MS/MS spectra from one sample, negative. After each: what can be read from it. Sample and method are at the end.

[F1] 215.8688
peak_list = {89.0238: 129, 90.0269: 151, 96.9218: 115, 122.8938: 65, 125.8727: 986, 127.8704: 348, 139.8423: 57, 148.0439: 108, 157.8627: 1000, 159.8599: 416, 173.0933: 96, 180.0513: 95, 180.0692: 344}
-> Reads as inorganic or metal-containing ion. Confidence 0.65. The spectrum may be mixed. Retention time: 48 s. Energy setting: 25.

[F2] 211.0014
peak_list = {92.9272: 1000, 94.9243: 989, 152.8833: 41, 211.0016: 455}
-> Reads as inorganic or metal-containing ion. Confidence 0.80. The spectrum may be mixed. Retention time: 49 s. Energy setting: 25.

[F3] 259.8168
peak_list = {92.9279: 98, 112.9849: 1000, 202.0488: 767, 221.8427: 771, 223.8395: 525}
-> Reads as inorganic or metal-containing ion. Confidence 0.65. The spectrum may be mixed. Retention time: 49 s. Energy setting: 25.

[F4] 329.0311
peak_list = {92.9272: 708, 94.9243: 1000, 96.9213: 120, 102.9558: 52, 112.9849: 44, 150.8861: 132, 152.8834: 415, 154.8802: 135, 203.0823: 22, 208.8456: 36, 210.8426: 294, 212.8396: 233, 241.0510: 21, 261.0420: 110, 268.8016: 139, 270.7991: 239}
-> Reads as inorganic or metal-containing ion. Confidence 0.80. Retention time: 49 s. Energy setting: 25.

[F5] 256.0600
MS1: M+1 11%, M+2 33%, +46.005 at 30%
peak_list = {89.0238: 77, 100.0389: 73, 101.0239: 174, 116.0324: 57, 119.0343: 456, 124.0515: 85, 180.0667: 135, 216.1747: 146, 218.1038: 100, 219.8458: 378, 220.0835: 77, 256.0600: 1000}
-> Ion formula C8H15ClNO6-; adduct and structure open. This scan alone may not settle the call. Retention time: 49 s. Energy setting: 25.

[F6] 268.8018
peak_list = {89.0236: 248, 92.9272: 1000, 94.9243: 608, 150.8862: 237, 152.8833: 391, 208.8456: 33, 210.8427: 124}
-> Reads as inorganic or metal-containing ion. Confidence 0.80. Retention time: 50 s. Energy setting: 25.

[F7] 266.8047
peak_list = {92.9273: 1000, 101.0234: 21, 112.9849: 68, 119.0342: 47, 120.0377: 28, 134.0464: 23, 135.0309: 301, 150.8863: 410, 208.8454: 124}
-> Reads as salt cluster ion (Cl5Na4-). Confidence 0.96. Retention time: 50 s. Energy setting: 25.

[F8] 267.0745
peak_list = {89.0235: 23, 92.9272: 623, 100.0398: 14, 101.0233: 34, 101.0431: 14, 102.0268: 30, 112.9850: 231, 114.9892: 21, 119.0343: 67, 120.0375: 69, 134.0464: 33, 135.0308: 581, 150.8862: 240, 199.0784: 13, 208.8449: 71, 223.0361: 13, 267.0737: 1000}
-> Ion formula probably C10H11N4O5-. This spectrum alone may not be enough to confirm it. The spectrum may be mixed. Retention time: 50 s. Energy setting: 25.

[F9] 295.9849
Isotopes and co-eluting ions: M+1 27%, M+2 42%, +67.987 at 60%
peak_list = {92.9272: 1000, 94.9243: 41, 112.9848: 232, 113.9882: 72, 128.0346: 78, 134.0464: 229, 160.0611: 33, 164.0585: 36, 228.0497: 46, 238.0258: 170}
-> Reads as inorganic or metal-containing ion. Confidence 0.80. Retention time: 51 s. Energy setting: 25.

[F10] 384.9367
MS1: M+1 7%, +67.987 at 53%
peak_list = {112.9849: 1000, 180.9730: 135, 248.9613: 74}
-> Reads as salt cluster ion (C6O6F9Na2-). Confidence 0.96. Retention time: 52 s. Energy setting: 25.

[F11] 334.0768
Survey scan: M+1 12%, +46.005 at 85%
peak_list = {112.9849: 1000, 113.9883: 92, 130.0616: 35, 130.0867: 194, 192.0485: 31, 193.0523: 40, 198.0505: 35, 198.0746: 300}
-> Ion formula probably C11H13N5NaO6-. This ion alone may not settle the call. Retention time: 52 s. Energy setting: 25.

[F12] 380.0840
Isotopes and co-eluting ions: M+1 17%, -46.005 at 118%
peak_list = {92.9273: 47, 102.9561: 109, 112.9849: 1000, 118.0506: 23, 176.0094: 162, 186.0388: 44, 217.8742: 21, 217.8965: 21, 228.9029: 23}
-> Ion formula probably C12H15N5NaO8-. This ion alone may not settle the call. Retention time: 52 s. Energy setting: 25.

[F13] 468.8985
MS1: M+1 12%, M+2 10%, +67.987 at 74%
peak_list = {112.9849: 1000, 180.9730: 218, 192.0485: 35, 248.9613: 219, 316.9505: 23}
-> Reads as salt cluster ion (C7H3O10F6Na3K-). Confidence 0.67. Retention time: 52 s. Energy setting: 25.

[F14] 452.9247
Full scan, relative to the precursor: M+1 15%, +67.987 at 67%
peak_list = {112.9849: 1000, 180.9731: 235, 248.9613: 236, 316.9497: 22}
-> Reads as inorganic or metal-containing ion. Confidence 0.80. Retention time: 53 s. Energy setting: 25.

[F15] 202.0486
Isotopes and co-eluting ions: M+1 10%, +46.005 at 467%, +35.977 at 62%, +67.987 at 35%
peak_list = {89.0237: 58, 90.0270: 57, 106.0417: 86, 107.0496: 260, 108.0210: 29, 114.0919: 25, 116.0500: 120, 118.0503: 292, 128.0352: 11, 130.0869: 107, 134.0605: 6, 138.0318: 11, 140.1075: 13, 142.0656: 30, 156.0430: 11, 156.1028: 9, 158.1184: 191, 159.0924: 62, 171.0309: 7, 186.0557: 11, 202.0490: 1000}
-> Unknown. Retention time: 53 s. Energy setting: 25.

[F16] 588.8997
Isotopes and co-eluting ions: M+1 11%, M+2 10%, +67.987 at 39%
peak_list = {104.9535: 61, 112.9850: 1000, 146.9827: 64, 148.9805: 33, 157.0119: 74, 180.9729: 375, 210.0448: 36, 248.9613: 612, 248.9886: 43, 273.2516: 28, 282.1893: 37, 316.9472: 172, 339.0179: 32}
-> Reads as inorganic or metal-containing ion. Confidence 0.80. Retention time: 53 s. Energy setting: 25.

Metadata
Sample origin: Homo sapiens
Acquired on: ABI Sciex 6600 TripleTOF
Strain: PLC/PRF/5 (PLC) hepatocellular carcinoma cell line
Material: Cultured cells
Genotype: wild type
Sample: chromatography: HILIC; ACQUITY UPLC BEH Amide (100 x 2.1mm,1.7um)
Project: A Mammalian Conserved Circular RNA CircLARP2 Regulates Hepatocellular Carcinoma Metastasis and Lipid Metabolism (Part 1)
